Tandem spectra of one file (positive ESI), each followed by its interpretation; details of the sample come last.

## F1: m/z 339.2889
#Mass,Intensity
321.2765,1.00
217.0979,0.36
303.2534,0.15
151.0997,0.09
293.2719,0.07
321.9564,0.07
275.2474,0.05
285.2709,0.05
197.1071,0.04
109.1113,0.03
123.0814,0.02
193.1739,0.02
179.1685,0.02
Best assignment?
The ion is C21H39O3+. This scan alone may not settle the call. Retention 910 s.
Peak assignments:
321.2765: C21H37O2+

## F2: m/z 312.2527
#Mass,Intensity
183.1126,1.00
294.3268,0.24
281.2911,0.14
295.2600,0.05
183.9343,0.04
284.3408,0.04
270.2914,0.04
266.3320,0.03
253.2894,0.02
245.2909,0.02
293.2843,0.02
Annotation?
Ion formula probably C18H34NO3+. This scan alone may not settle the call. Some main peaks are unassigned, so the spectrum may be mixed. Retention 911 s.

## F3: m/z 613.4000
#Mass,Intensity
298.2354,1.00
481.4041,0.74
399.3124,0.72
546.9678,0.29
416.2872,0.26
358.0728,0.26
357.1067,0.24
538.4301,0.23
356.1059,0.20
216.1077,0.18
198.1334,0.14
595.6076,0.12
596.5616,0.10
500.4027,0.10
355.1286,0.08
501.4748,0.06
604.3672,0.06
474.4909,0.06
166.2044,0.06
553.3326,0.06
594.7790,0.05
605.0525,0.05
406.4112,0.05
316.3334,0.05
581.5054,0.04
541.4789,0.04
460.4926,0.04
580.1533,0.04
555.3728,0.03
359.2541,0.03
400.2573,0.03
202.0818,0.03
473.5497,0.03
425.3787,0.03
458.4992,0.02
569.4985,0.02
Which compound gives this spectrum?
Ion formula probably C32H57N2O9+. This scan alone may not settle the call. Retention 912 s.

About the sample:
Sample origin: Homo sapiens
MS platform: LTQ Orbitrap Velos
Material: primary lung fibroblasts
Time: 48 h
Method: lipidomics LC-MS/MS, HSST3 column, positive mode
Treatment: mock infection (control)
Project: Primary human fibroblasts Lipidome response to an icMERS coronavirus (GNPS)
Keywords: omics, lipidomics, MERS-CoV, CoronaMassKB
